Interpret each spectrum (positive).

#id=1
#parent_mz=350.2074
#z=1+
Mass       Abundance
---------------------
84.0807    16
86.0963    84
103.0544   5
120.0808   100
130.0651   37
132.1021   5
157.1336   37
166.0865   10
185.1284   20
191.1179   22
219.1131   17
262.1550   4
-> Tentatively Ala-Phe-Ile, CCC(C)C(NC(=O)C(Cc1ccccc1)NC(=O)C(C)N)C(=O)O or a related isomer (C18H27N3O4, [M+H]+). Confidence 0.51. It comes off at 4.2 min.
Annotated peaks: m/z 84.0807 C5H10N+ | m/z 86.0963 C5H12N+ | m/z 103.0544 C8H7+ | m/z 120.0808 C8H10N+ | m/z 130.0651 C9H8N+ | m/z 132.1021 C6H14NO2+ | m/z 157.1336 C8H17N2O+ | m/z 166.0865 C9H12NO2+ | m/z 185.1284 C9H17N2O2+ | m/z 191.1179 C11H15N2O+ | m/z 219.1131 C12H15N2O2+ | m/z 262.1550 C14H20N3O2+ loss of C4H8O2
Ranked candidates for C18H27N3O4 [M+H]+: 0.16 Ala-Phe-Leu, CC(C)CC(NC(=O)C(Cc1ccccc1)NC(=O)C(C)N)C(=O)O | 0.12 Ala-Phe-Ile, CCC(C)C(NC(=O)C(Cc1ccccc1)NC(=O)C(C)N)C(=O)O | 0.72 other

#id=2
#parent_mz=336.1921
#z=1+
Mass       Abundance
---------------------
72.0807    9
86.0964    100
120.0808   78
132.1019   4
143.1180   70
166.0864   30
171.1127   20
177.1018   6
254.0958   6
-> Tentatively Gly-Leu-Phe, CC(C)CC(NC(=O)CN)C(=O)NC(Cc1ccccc1)C(=O)O or a related isomer (C17H25N3O4, [M+H]+). Confidence 0.51. It comes off at 4.2 min.
Annotated peaks: m/z 72.0807 C4H10N+ | m/z 86.0964 C5H12N+ | m/z 120.0808 C8H10N+ | m/z 132.1019 C6H14NO2+ | m/z 143.1180 C7H15N2O+ | m/z 166.0864 C9H12NO2+ | m/z 171.1127 C8H15N2O2+ | m/z 177.1018 C10H13N2O+
Ranked candidates for C17H25N3O4 [M+H]+: 0.29 Gly-Leu-Phe, CC(C)CC(NC(=O)CN)C(=O)NC(Cc1ccccc1)C(=O)O | 0.05 Gly-Phe-Leu, CC(C)CC(NC(=O)C(Cc1ccccc1)NC(=O)CN)C(=O)O | 0.05 Gly-Phe-Ile, CCC(C)C(NC(=O)C(Cc1ccccc1)NC(=O)CN)C(=O)O | 0.05 Gly-Ile-Phe, CCC(C)C(NC(=O)CN)C(=O)NC(Cc1ccccc1)C(=O)O | 0.56 other

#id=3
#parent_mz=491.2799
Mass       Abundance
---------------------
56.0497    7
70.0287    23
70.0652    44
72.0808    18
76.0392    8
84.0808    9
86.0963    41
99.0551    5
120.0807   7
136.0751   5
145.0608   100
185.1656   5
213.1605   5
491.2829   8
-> By mass alone: 145.0608 C5H9N2O3+, 120.0807 C8H10N+, 99.0551 C4H7N2O+, 86.0963 C5H12N+, 84.0808 C5H10N+, 76.0392 C2H6NO2+, 72.0808 C4H10N+, 70.0652 C4H8N+, 70.0287 C3H4NO+, 56.0497 C3H6N+. Tentative formulas, best first: C24H39N6O3S+, score 0.19. It comes off at 4.2 min.

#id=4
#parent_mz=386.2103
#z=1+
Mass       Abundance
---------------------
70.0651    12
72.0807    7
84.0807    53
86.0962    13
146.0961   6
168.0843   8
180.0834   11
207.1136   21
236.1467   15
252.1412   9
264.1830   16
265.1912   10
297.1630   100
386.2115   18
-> Tentative formulas, best first: C18H32N3O4S+, score 0.59. Top candidate: [M+H]+ of C18H31N3O4S. If C18H32N3O4S+: main product ions: 297.1630 C15H25N2O2S+, 265.1912 C15H25N2O2+, 252.1412 C14H22NOS+, 236.1467 C14H22NS+, 207.1136 C11H15N2O2+, 180.0834 C10H14NS+, 168.0843 C9H14NS+, 146.0961 C10H12N+, 86.0962 C5H12N+, 84.0807 C5H10N+, 72.0807 C4H10N+, 70.0651 C4H8N+. It comes off at 4.3 min.

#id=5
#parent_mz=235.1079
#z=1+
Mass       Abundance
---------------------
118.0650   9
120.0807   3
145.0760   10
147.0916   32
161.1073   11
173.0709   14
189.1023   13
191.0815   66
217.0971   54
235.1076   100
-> Tentatively 4-(2-hydroxyethyl)-6,7-dimethyl-1H-quinoxaline-2,3-dione, Cc1cc2[nH]c(=O)c(=O)n(CCO)c2cc1C (C12H14N2O3, [M+H]+). Confidence 0.59. It comes off at 4.3 min.
Annotated peaks: m/z 118.0650 C8H8N+ | m/z 120.0807 C8H10N+ | m/z 145.0760 C9H9N2+ loss of C3H6O3 | m/z 147.0916 C9H11N2+ loss of C3H4O3 | m/z 161.1073 C10H13N2+ loss of C2H2O3 | m/z 173.0709 C10H9N2O+ loss of C2H6O2 | m/z 189.1023 C11H13N2O+ loss of CH2O2 | m/z 191.0815 C10H11N2O2+ loss of C2H4O | m/z 217.0971 C12H13N2O2+ loss of H2O | m/z 235.1076 C12H15N2O3+ (precursor)
Ranked candidates for C12H14N2O3 [M+H]+: 0.59 4-(2-hydroxyethyl)-6,7-dimethyl-1H-quinoxaline-2,3-dione, Cc1cc2[nH]c(=O)c(=O)n(CCO)c2cc1C | 0.41 other

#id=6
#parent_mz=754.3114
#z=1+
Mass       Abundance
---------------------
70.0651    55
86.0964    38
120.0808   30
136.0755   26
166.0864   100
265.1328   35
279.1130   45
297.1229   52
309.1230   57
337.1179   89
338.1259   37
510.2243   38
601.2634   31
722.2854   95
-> Precursor loses CH4O to 722.2854. By mass alone: 136.0755 C8H10NO+, 120.0808 C8H10N+, 86.0964 C5H12N+, 70.0651 C4H8N+. It comes off at 4.3 min.

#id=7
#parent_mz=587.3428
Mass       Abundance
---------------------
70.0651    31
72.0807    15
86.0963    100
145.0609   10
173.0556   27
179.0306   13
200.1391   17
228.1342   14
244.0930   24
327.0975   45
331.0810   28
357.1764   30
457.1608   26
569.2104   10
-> Best ion formula, uncertain: C26H47N6O9+. Confidence 0.69. It comes off at 4.3 min.
Annotated peaks: m/z 70.0651 C4H8N+ | m/z 72.0807 C4H10N+ | m/z 86.0963 C5H12N+ | m/z 145.0609 C5H9N2O3+ | m/z 173.0556 C6H9N2O4+ | m/z 200.1391 C9H18N3O2+ | m/z 228.1342 C10H18N3O3+ | m/z 244.0930 C9H14N3O5+ | m/z 357.1764 C15H25N4O6+

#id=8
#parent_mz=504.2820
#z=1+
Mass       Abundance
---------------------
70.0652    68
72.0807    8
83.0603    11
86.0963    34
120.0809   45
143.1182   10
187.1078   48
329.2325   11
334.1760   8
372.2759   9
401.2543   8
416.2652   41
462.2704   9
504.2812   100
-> Best ion formula, uncertain: C25H38N5O6+. Confidence 0.65. It comes off at 4.3 min.
Annotated peaks: m/z 70.0652 C4H8N+ | m/z 72.0807 C4H10N+ | m/z 83.0603 C4H7N2+ | m/z 86.0963 C5H12N+ | m/z 120.0809 C8H10N+ | m/z 143.1182 C7H15N2O+ | m/z 187.1078 C8H15N2O3+ | m/z 334.1760 C17H24N3O4+ | m/z 372.2759 C21H34N5O+ | m/z 401.2543 C22H33N4O3+ | m/z 416.2652 C22H34N5O3+ loss of C3H4O3 | m/z 462.2704 C23H36N5O5+ loss of C2H2O | m/z 504.2812 C25H38N5O6+ (precursor)

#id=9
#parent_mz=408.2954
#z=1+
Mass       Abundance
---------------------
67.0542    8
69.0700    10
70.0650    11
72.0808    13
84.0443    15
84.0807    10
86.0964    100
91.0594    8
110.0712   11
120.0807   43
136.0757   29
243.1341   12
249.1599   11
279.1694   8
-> By mass alone: 136.0757 C8H10NO+, 120.0807 C8H10N+, 110.0712 C5H8N3+, 86.0964 C5H12N+, 84.0807 C5H10N+, 84.0443 C4H6NO+, 72.0808 C4H10N+, 70.0650 C4H8N+, 69.0700 C5H9+, 67.0542 C5H7+. Tentative formulas, best first: C20H42NO7+, score 0.37. It comes off at 4.3 min.

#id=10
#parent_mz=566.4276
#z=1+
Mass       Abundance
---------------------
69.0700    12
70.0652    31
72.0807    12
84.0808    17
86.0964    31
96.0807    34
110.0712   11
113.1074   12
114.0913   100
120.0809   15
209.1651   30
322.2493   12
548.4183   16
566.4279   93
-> Best ion formula, uncertain: C30H56N5O5+. Confidence 0.59. It comes off at 4.3 min.
Annotated peaks: m/z 69.0700 C5H9+ | m/z 70.0652 C4H8N+ | m/z 72.0807 C4H10N+ | m/z 84.0808 C5H10N+ | m/z 86.0964 C5H12N+ | m/z 96.0807 C6H10N+ | m/z 110.0712 C5H8N3+ | m/z 113.1074 C6H13N2+ | m/z 114.0913 C6H12NO+ | m/z 120.0809 C8H10N+ | m/z 209.1651 C12H21N2O+ | m/z 322.2493 C18H32N3O2+ | m/z 548.4183 C30H54N5O4+ loss of H2O | m/z 566.4279 C30H56N5O5+ (precursor)
Ranked candidates for C30H55N5O5 [M+H]+: 0.48 O=C1CCCCCNC(=O)CCCCCNC(=O)CCCCCNC(=O)CCCCCNC(=O)CCCCCN1 | 0.52 other

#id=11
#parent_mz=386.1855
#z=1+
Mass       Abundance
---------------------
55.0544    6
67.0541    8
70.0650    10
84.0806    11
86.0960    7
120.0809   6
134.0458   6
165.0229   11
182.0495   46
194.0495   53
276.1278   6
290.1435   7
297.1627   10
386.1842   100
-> Tentative formulas, best first: C16H28N5O4S+, score 0.57. Top candidate: [M+H]+ of C16H27N5O4S. If C16H28N5O4S+: main product ions: 297.1627 C15H25N2O2S+, 290.1435 C14H20N5S+, 276.1278 C13H18N5S+, 194.0495 C7H8N5S+, 182.0495 C6H8N5S+, 165.0229 C6H5N4S+, 134.0458 C5H4N5+, 120.0809 C8H10N+, 86.0960 C5H12N+, 84.0806 C5H10N+, 70.0650 C4H8N+, 67.0541 C5H7+, 55.0544 C4H7+. It comes off at 4.3 min.

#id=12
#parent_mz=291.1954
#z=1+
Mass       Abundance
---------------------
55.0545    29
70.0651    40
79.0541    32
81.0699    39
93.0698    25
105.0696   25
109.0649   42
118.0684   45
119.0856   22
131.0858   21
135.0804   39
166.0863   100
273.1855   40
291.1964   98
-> Precursor loses H2O to 273.1855. By mass alone: 135.0804 C9H11O+, 131.0858 C10H11+, 119.0856 C9H11+, 109.0649 C7H9O+, 105.0696 C8H9+, 93.0698 C7H9+, 81.0699 C6H9+, 79.0541 C6H7+, 70.0651 C4H8N+, 55.0545 C4H7+. It comes off at 4.4 min.

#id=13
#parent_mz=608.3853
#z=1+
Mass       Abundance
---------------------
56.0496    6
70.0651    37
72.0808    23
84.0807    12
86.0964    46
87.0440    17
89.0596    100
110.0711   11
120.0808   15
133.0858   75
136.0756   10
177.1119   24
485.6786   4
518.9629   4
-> Best ion formula, uncertain: C26H58NO14+. Confidence 0.78. It comes off at 4.4 min.
Annotated peaks: m/z 87.0440 C4H7O2+ | m/z 89.0596 C4H9O2+ | m/z 133.0858 C6H13O3+ | m/z 177.1119 C8H17O4+

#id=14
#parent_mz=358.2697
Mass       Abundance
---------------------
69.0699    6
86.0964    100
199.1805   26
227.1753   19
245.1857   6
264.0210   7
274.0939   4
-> Likely formula C18H35N3O4 ([M+H]+, ion C18H36N3O4+). Confidence 0.98. It comes off at 4.4 min.
Annotated peaks: m/z 69.0699 C5H9+ | m/z 86.0964 C5H12N+ | m/z 199.1805 C11H23N2O+ | m/z 227.1753 C12H23N2O2+ | m/z 245.1857 C12H25N2O3+
Ranked candidates for C18H35N3O4 [M+H]+: 0.09 Ile-Ile-Ile, CCC(C)C(N)C(=O)NC(C(=O)NC(C(=O)O)C(C)CC)C(C)CC | 0.08 Leu-leu-leu, CC(C)CC(N)C(=O)NC(CC(C)C)C(=O)NC(CC(C)C)C(=O)O | 0.04 Ile-Leu-Ile, CCC(C)C(N)C(=O)NC(CC(C)C)C(=O)NC(C(=O)O)C(C)CC | 0.03 Ile-Ile-Leu, CCC(C)C(N)C(=O)NC(C(=O)NC(CC(C)C)C(=O)O)C(C)CC | 0.76 other

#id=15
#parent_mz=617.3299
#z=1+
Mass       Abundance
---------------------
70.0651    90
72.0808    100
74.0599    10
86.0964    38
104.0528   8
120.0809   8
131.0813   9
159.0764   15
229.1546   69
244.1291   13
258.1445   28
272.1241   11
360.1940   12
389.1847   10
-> Likely formula C30H44N6O8 ([M+H]+, ion C30H45N6O8+). A better scan would help confirm this. Confidence 0.82. It comes off at 4.4 min.
Annotated peaks: m/z 70.0651 C4H8N+ | m/z 72.0808 C4H10N+ | m/z 74.0599 C3H8NO+ | m/z 86.0964 C5H12N+ | m/z 120.0809 C8H10N+ | m/z 131.0813 C5H11N2O2+ | m/z 159.0764 C6H11N2O3+ | m/z 229.1546 C11H21N2O3+ | m/z 244.1291 C10H18N3O4+ | m/z 258.1445 C11H20N3O4+ | m/z 272.1241 C11H18N3O5+ | m/z 389.1847 C21H27NO6+•
Ranked candidates for C30H44N6O8 [M+H]+: 0.16 CC(N)C(=O)N1CCCC1C(=O)N1CCCC1C(=O)NC(CO)C(=O)NC(C(=O)NC(Cc1ccccc1)C(=O)O)C(C)C (in silico) | 0.84 other

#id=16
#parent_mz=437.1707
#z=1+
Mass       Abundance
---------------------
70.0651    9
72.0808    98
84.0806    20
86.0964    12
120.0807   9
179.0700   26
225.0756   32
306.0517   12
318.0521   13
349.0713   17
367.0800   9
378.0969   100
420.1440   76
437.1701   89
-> Likely formula C24H24N2O6 ([M+H]+, ion C24H25N2O6+). Confidence 0.85. It comes off at 4.4 min.
Annotated peaks: m/z 70.0651 C4H8N+ | m/z 72.0808 C4H10N+ | m/z 84.0806 C5H10N+ | m/z 86.0964 C5H12N+ | m/z 120.0807 C8H10N+ | m/z 179.0700 C10H11O3+ | m/z 225.0756 C11H13O5+ | m/z 306.0517 C18H10O5+• | m/z 318.0521 C19H10O5+• | m/z 349.0713 C20H13O6+ loss of C4H12N2 | m/z 378.0969 C21H16NO6+ loss of C3H9N | m/z 420.1440 C24H22NO6+ loss of NH3 | m/z 437.1701 C24H25N2O6+ (precursor)

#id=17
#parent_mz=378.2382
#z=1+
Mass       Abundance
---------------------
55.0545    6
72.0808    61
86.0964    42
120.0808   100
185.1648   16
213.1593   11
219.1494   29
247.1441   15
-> Tentatively Val-Phe-Ile, CCC(C)C(NC(=O)C(Cc1ccccc1)NC(=O)C(N)C(C)C)C(=O)O or a related isomer (C20H31N3O4, [M+H]+). Class: Polypeptides. Confidence 0.52. It comes off at 4.4 min.
Annotated peaks: m/z 55.0545 C4H7+ | m/z 72.0808 C4H10N+ | m/z 86.0964 C5H12N+ | m/z 120.0808 C8H10N+ | m/z 185.1648 C10H21N2O+ | m/z 213.1593 C11H21N2O2+ | m/z 219.1494 C13H19N2O+ | m/z 247.1441 C14H19N2O2+

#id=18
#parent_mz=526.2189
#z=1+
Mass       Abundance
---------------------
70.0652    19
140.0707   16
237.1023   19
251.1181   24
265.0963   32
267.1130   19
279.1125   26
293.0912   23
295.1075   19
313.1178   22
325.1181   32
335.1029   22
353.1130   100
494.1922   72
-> Precursor loses CH4O to 494.1922. By mass alone: 140.0707 C7H10NO2+, 70.0652 C4H8N+. It comes off at 4.4 min.

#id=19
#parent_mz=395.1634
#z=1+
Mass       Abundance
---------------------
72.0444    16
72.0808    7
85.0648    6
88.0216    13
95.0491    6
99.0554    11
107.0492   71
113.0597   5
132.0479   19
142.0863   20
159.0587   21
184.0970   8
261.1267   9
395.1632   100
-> Best ion formula, uncertain: C19H27N2O5S+. Confidence 0.88. It comes off at 4.4 min.
Annotated peaks: m/z 72.0444 C3H6NO+ | m/z 72.0808 C4H10N+ | m/z 85.0648 C5H9O+ | m/z 88.0216 C3H6NS+ | m/z 95.0491 C6H7O+ | m/z 99.0554 C4H7N2O+ | m/z 107.0492 C7H7O+ | m/z 113.0597 C6H9O2+ | m/z 132.0479 C5H10NOS+ | m/z 142.0863 C7H12NO2+ | m/z 159.0587 C6H11N2OS+ | m/z 184.0970 C9H14NO3+ | m/z 261.1267 C11H21N2O3S+ | m/z 395.1632 C19H27N2O5S+ (precursor)
Ranked candidates for C19H28N2O6S [M+H-H2O]+: 0.18 CC(C)(CO)C(O)C(=O)NCCC(=O)NCCSC(=O)Cc1ccc(O)cc1 (in silico) | 0.82 other

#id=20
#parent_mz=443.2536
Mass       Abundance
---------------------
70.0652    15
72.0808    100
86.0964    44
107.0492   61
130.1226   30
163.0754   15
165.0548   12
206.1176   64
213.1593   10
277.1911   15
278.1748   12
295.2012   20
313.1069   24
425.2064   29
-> By mass alone: 130.1226 C7H16NO+, 107.0492 C7H7O+, 86.0964 C5H12N+, 72.0808 C4H10N+, 70.0652 C4H8N+. Tentative formulas, best first: C25H35N2O5+, score 0.46. It comes off at 4.4 min.

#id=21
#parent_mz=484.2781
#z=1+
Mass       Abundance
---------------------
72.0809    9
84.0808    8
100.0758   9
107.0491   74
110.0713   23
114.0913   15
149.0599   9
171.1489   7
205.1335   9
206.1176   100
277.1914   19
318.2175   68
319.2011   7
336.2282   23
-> Tentatively CC(=O)NCCCCN(CCCNC(=O)CCc1ccc(O)cc1)C(=O)CCc1ccc(O)cc1 (C27H37N3O5, [M+H]+). Confidence 0.64. It comes off at 4.4 min.
Annotated peaks: m/z 72.0809 C4H10N+ | m/z 84.0808 C5H10N+ | m/z 100.0758 C5H10NO+ | m/z 107.0491 C7H7O+ | m/z 110.0713 C5H8N3+ | m/z 114.0913 C6H12NO+ | m/z 149.0599 C9H9O2+ | m/z 171.1489 C9H19N2O+ | m/z 205.1335 C12H17N2O+ | m/z 206.1176 C12H16NO2+ | m/z 277.1914 C16H25N2O2+ | m/z 318.2175 C18H28N3O2+ | m/z 319.2011 C18H27N2O3+ | m/z 336.2282 C18H30N3O3+
Ranked candidates for C27H37N3O5 [M+H]+: 0.64 CC(=O)NCCCCN(CCCNC(=O)CCc1ccc(O)cc1)C(=O)CCc1ccc(O)cc1 | 0.36 other

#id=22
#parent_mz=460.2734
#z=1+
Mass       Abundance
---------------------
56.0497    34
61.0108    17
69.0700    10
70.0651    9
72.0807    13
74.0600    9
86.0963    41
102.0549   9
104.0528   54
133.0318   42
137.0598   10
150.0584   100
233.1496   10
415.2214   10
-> Likely formula C23H41NO6S ([M+H]+, ion C23H42NO6S+). Class: Carboxylic acids and derivatives. Confidence 0.71. It comes off at 4.5 min.
Annotated peaks: m/z 56.0497 C3H6N+ | m/z 61.0108 C2H5S+ | m/z 69.0700 C5H9+ | m/z 70.0651 C4H8N+ | m/z 72.0807 C4H10N+ | m/z 74.0600 C3H8NO+ | m/z 86.0963 C5H12N+ | m/z 102.0549 C4H8NO2+ | m/z 104.0528 C4H10NS+ | m/z 133.0318 C5H9O2S+ | m/z 137.0598 C8H9O2+ | m/z 150.0584 C5H12NO2S+

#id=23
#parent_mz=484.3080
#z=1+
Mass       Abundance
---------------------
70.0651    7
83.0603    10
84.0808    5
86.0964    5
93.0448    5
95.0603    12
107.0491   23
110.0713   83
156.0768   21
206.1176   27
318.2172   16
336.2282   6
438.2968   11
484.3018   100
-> By mass alone: 156.0768 C6H10N3O2+, 110.0713 C5H8N3+, 107.0491 C7H7O+, 95.0603 C5H7N2+, 93.0448 C5H5N2+, 86.0964 C5H12N+, 84.0808 C5H10N+, 83.0603 C4H7N2+, 70.0651 C4H8N+. It comes off at 4.5 min.

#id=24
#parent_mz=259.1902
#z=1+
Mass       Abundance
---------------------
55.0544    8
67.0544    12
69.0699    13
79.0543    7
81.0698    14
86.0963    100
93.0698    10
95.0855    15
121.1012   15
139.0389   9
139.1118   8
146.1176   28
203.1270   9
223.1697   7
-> By mass alone: 139.1118 C9H15O+, 95.0855 C7H11+, 86.0963 C5H12N+, 81.0698 C6H9+, 69.0699 C5H9+, 67.0544 C5H7+, 55.0544 C4H7+. It comes off at 4.5 min.

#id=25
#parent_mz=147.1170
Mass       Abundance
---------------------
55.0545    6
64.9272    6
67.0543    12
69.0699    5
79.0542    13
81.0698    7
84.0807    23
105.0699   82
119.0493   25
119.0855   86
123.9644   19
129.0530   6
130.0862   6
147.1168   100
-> Precursor loses C2H4 to 119.0855, C3H6 to 105.0699, C5H8 to 79.0542. By mass alone: 119.0855 C9H11+, 105.0699 C8H9+, 81.0698 C6H9+, 79.0542 C6H7+, 69.0699 C5H9+, 67.0543 C5H7+, 55.0545 C4H7+. It comes off at 4.5 min.

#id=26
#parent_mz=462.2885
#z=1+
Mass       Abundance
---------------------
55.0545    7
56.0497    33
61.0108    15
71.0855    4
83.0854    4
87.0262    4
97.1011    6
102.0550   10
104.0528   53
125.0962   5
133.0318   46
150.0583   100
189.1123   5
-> Best ion formula, uncertain: C23H44NO6S+. Confidence 0.72. It comes off at 4.6 min.
Annotated peaks: m/z 55.0545 C4H7+ | m/z 56.0497 C3H6N+ | m/z 61.0108 C2H5S+ | m/z 71.0855 C5H11+ | m/z 83.0854 C6H11+ | m/z 87.0262 C4H7S+ | m/z 97.1011 C7H13+ | m/z 102.0550 C4H8NO2+ | m/z 104.0528 C4H10NS+ | m/z 125.0962 C8H13O+ | m/z 133.0318 C5H9O2S+ | m/z 150.0583 C5H12NO2S+ | m/z 189.1123 C9H17O4+

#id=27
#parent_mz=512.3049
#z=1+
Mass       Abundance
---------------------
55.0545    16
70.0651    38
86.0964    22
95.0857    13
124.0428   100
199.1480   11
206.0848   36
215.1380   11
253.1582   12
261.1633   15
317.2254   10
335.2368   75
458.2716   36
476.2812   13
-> Best ion formula, uncertain: C27H46NO6S+. Confidence 0.71. It comes off at 4.6 min.
Annotated peaks: m/z 55.0545 C4H7+ | m/z 70.0651 C4H8N+ | m/z 86.0964 C5H12N+ | m/z 95.0857 C7H11+ | m/z 124.0428 C3H10NO2S+ | m/z 199.1480 C15H19+ | m/z 206.0848 C8H16NO3S+ | m/z 253.1582 C18H21O+ | m/z 261.1633 C20H21+ | m/z 317.2254 C24H29+ | m/z 335.2368 C24H31O+ | m/z 458.2716 C27H40NO3S+ loss of 3 H2O | m/z 476.2812 C27H42NO4S+ loss of 2 H2O
Ranked candidates for C27H45NO6S [M+H]+: 0.21 CC(CCC(=O)NCCS(C)(=O)=O)C1CCC2C3C(=O)CC4CC(O)CCC4(C)C3CC(O)C12C (in silico) | 0.79 other

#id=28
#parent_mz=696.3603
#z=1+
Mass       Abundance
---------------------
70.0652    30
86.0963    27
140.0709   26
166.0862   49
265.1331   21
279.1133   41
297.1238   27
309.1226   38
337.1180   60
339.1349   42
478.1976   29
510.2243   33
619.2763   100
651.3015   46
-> Precursor loses C2H7N to 651.3015. By mass alone: 140.0709 C7H10NO2+, 86.0963 C5H12N+, 70.0652 C4H8N+. It comes off at 4.6 min.

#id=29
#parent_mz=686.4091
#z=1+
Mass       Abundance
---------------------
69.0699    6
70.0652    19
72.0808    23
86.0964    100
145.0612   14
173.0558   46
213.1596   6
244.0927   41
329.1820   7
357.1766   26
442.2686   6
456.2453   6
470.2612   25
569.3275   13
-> Likely formula C31H55N7O10 ([M+H]+, ion C31H56N7O10+). Confidence 0.87. It comes off at 4.6 min.
Annotated peaks: m/z 69.0699 C5H9+ | m/z 70.0652 C4H8N+ | m/z 72.0808 C4H10N+ | m/z 86.0964 C5H12N+ | m/z 145.0612 C5H9N2O3+ | m/z 173.0558 C6H9N2O4+ | m/z 213.1596 C11H21N2O2+ | m/z 244.0927 C9H14N3O5+ | m/z 329.1820 C14H25N4O5+ | m/z 456.2453 C20H34N5O7+ | m/z 470.2612 C21H36N5O7+ | m/z 569.3275 C26H45N6O8+

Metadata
Organism or sample type: Mus musculus
Mass spectrometer: Q Exactive
Study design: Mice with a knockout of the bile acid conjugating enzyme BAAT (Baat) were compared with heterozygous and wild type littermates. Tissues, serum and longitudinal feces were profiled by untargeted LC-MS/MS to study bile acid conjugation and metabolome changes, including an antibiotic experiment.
Sample: extract: 70% methanol; genotype: Baat knockout; material: feces
Dataset: BAAT knockout mouse metabolome
